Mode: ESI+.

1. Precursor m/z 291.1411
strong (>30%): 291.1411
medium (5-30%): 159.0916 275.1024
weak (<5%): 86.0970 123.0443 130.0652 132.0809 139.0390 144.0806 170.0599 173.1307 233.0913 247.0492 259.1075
Small ions: 132.0809 C9H10N+, 123.0443 C7H7O2+, 86.0970 C5H12N+. Commonly read as 86.0970 (leucine or isoleucine immonium), though other structures fit. Formula: undetermined. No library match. Retention time: 0.7 min.

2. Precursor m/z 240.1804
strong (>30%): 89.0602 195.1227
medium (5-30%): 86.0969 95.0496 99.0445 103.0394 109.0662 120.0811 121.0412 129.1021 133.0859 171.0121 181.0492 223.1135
[M+NH4]+ of C10H22O5, probably 3,6,9,12-Tetraoxatetradecan-1-ol, CCOCCOCCOCCOCCO. Class: Organooxygen compounds. This scan alone may not settle the call. Retention time: 0.7 min.
Chance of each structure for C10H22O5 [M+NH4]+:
  72% 3,6,9,12-Tetraoxatetradecan-1-ol, CCOCCOCCOCCOCCO
  28% other
Fragment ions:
  195.1227: C8H19O5+
  103.0394: C4H7O3+
  99.0445: C5H7O2+
  95.0496: C6H7O+
  89.0602: C4H9O2+

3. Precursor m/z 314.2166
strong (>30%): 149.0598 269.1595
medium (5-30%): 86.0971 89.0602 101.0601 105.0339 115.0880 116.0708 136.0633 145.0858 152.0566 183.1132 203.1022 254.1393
Best ion formula, uncertain: C13H32NO7+. Retention time: 0.7 min.
Fragment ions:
  269.1595: C11H25O7+
  149.0598: C9H9O2+
  145.0858: C7H13O3+
  105.0339: C7H5O+
  101.0601: C5H9O2+
  89.0602: C4H9O2+

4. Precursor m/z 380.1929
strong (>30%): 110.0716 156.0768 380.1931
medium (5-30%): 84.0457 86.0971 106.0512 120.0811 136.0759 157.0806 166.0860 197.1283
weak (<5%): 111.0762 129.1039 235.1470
Best ion formula, uncertain: C17H26N5O5+. Retention time: 0.7 min.
Chance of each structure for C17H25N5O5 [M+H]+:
  12% CCC(C)C(NC(=O)C1CCC(=O)N1)C(=O)NC(Cc1cnc[nH]1)C(=O)O (in silico)
  88% other
Fragment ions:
  380.1931: C17H26N5O5+ precursor
  197.1283: C10H17N2O2+
  166.0860: C9H12NO2+
  156.0768: C6H10N3O2+
  136.0759: C8H10NO+
  120.0811: C8H10N+
  110.0716: C5H8N3+
  86.0971: C5H12N+

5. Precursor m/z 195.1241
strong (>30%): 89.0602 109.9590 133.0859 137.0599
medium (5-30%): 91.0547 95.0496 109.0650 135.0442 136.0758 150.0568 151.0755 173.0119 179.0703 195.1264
Small ions: 136.0758 C8H10NO+, 133.0859 C6H13O3+, 89.0602 C4H9O2+. Commonly read as 136.0758 (tyrosine immonium), 133.0859 (polyethylene glycol unit), 89.0602 (polyethylene glycol unit), though other structures fit. Formula: undetermined. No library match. Retention time: 0.7 min.

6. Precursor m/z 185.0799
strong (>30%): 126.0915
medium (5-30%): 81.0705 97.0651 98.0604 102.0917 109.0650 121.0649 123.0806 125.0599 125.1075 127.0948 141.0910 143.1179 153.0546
C9H13O4+; most likely C9H12O4 as [M+H]+. No structure assigned. Some main peaks are unassigned, so the spectrum may be mixed. Retention time: 0.7 min.

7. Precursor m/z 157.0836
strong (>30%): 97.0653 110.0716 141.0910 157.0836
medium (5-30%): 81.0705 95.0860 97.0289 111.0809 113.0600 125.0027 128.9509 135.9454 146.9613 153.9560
Best ion formula, uncertain: C6H14NaO3+. The call may need more than this one scan. Retention time: 0.7 min.

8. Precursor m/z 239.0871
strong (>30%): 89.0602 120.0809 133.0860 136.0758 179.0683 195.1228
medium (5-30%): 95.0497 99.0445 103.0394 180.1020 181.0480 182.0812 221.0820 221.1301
Small ions: 133.0860 C6H13O3+, 103.0394 C4H7O3+, 99.0445 C5H7O2+, 95.0497 C6H7O+. Commonly read as 133.0860 (polyethylene glycol unit), though other structures fit. Formula: undetermined. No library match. Retention time: 0.7 min.

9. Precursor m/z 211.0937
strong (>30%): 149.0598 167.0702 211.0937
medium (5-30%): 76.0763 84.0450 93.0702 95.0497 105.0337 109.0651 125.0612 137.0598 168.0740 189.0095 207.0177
The ion is C9H16NaO4+. This ion alone may not settle the call. Retention time: 0.8 min.

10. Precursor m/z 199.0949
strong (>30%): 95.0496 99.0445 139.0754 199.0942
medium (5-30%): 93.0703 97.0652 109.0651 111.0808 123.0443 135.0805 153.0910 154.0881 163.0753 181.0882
Small ions: 123.0443 C7H7O2+, 109.0651 C7H9O+. Formula: undetermined. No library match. Retention time: 0.8 min.

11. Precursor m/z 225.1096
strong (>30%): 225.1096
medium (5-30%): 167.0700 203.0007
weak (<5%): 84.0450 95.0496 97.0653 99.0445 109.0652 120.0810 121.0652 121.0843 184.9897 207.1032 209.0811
Small ions: 120.0810 C8H10N+, 99.0445 C5H7O2+, 97.0653 C6H9O+. Commonly read as 120.0810 (phenylalanine immonium), though other structures fit. Formula: undetermined. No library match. Retention time: 0.8 min.

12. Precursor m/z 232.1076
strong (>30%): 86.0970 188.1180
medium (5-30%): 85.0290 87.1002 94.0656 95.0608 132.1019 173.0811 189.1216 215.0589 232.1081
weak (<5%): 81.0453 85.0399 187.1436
Best ion formula, uncertain: C12H14N3O2+. The call may need more than this one scan. Retention time: 0.8 min.

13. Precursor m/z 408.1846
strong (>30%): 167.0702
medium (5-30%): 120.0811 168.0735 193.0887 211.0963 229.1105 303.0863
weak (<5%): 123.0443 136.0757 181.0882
[M+NH4]+ of C17H26O10; a weak lead is COc1cc(CC(O)CO)cc(OC)c1OC1OC(CO)C(O)C(O)C1O or something close to it. Retention time: 0.8 min.
Chance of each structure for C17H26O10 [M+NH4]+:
  52% COc1cc(CC(O)CO)cc(OC)c1OC1OC(CO)C(O)C(O)C1O
  10% Todatriol glucoside, COc1cc(CC(O)COC2OC(CO)C(O)C(O)C2O)cc(O)c1OC
  6% COc1cc(CC(O)COC2OC(CO)C(O)C(O)C2O)cc(OC)c1O
  32% other
Fragment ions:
  211.0963: C11H15O4+
  167.0702: C9H11O3+
  123.0443: C7H7O2+

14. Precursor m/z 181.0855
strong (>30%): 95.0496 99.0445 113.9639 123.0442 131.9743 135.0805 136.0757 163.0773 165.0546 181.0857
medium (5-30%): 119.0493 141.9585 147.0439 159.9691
Best ion formula, uncertain: C10H13O3+. Retention time: 0.8 min.

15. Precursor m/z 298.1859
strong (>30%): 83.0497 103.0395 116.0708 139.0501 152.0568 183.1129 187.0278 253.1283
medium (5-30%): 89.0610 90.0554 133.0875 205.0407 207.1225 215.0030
The ion is C12H28NO7+. This scan alone may not settle the call. Retention time: 0.8 min.

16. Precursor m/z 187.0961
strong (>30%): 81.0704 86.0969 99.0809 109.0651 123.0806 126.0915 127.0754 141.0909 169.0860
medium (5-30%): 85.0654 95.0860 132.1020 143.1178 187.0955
Precursor loses H2O to 169.0860, CH2O2 to 141.0909, C2H4O2 to 127.0754. Small ions: 127.0754 C7H11O2+, 126.0915 C7H12NO+, 109.0651 C7H9O+, 99.0809 C6H11O+, 95.0860 C7H11+, 85.0654 C5H9O+, 81.0704 C6H9+. Formula: undetermined. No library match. Retention time: 0.8 min.

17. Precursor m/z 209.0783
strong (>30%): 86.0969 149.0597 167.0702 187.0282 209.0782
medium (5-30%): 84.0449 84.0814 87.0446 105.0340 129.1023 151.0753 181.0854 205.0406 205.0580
Small ions: 129.1023 C6H13N2O+, 87.0446 C4H7O2+, 84.0449 C4H6NO+. Formula: undetermined. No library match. Retention time: 0.8 min.

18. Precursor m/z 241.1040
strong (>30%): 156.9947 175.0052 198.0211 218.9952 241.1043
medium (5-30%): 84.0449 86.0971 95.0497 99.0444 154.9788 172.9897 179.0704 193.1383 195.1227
Small ions: 99.0444 C5H7O2+. Formula: undetermined. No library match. Retention time: 0.8 min.

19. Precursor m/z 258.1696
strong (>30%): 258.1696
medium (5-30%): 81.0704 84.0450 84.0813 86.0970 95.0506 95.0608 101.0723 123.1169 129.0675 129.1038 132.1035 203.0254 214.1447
Best ion formula, uncertain: C13H24NO4+. Retention time: 0.9 min.

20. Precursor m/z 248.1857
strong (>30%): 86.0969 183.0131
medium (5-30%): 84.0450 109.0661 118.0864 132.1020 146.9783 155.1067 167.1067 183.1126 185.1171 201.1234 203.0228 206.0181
Best ion formula, uncertain: C12H26NO4+. This scan alone may not settle the call. Some main peaks are unassigned, so the spectrum may be mixed. Retention time: 0.9 min.

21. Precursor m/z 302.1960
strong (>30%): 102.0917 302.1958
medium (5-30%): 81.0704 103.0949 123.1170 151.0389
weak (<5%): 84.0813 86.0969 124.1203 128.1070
[M+H]+ of C15H27NO5, probably CC1(C)CC(OC(=O)CCC(=O)O)CC(C)(C)N1CCO. Retention time: 0.9 min.
Chance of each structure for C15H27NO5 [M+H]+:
  71% CC1(C)CC(OC(=O)CCC(=O)O)CC(C)(C)N1CCO
  29% other
Fragment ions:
  302.1958: C15H28NO5+ precursor
  151.0389: C8H7O3+
  123.1170: C9H15+
  102.0917: C5H12NO+
  86.0969: C5H12N+
  81.0704: C6H9+

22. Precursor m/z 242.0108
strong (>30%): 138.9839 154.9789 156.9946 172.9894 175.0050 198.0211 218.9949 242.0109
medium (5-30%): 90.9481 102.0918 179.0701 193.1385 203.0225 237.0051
Reads as iron adduct ion (FeC8H12NO4+). Retention time: 0.9 min.

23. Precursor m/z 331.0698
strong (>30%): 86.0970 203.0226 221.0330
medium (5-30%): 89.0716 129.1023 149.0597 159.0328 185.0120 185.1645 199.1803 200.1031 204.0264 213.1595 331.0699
Precursor loses C6H10O4 to 185.0120. Small ions: 129.1023 C6H13N2O+, 89.0716 C3H9N2O+, 86.0970 C5H12N+. Commonly read as 86.0970 (leucine or isoleucine immonium), though other structures fit. Formula: undetermined. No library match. Retention time: 0.9 min.

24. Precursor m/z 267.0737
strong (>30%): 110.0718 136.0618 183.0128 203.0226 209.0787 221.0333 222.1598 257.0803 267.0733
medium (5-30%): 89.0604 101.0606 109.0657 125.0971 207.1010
Small ions: 136.0618 C5H6N5+, 89.0604 C4H9O2+. Commonly read as 136.0618 (protonated adenine), 89.0604 (polyethylene glycol unit), though other structures fit. Formula: undetermined. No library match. Retention time: 0.9 min.

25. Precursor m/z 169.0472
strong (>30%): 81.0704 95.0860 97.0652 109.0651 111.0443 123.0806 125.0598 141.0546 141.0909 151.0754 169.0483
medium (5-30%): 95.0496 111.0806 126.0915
Best ion formula, uncertain: C6H10NaO4+. This scan alone may not settle the call. Some main peaks are unassigned, so the spectrum may be mixed. Retention time: 0.9 min.

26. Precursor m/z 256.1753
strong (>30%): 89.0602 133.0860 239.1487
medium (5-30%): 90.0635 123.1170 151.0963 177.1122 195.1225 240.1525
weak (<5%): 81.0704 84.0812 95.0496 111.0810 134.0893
[M+NH4]+ of C10H22O6, probably pentaethylene glycol, OCCOCCOCCOCCOCCO. Class: Organooxygen compounds. Retention time: 0.9 min.
Chance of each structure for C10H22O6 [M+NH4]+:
  79% pentaethylene glycol, OCCOCCOCCOCCOCCO
  21% other
Fragment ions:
  239.1487: C10H23O6+
  195.1225: C8H19O5+
  177.1122: C8H17O4+
  151.0963: C6H15O4+
  133.0860: C6H13O3+
  123.1170: C9H15+
  95.0496: C6H7O+
  89.0602: C4H9O2+

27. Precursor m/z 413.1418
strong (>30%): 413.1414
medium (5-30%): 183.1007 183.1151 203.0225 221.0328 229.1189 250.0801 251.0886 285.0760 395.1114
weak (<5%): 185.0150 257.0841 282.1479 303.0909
The ion is C17H26NaO10+. This scan alone may not settle the call. Retention time: 0.9 min.

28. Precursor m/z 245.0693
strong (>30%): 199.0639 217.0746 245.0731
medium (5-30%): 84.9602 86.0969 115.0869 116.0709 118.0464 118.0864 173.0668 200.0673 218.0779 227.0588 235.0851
Reads as metal adduct ion. Retention time: 0.9 min.

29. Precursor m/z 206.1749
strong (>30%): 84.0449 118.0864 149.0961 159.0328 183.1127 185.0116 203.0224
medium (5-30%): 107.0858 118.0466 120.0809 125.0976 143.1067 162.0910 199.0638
Best ion formula, uncertain: C10H24NO3+. This scan alone may not settle the call. Some main peaks are unassigned, so the spectrum may be mixed. Retention time: 0.9 min.

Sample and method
Listed for the study as a whole: Homo sapiens, environmental samples
Acquired on: Orbitrap (Q-Exactive)
Study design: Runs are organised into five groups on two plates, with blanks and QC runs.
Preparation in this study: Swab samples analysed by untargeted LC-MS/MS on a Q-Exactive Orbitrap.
Sample metadata: material: swab
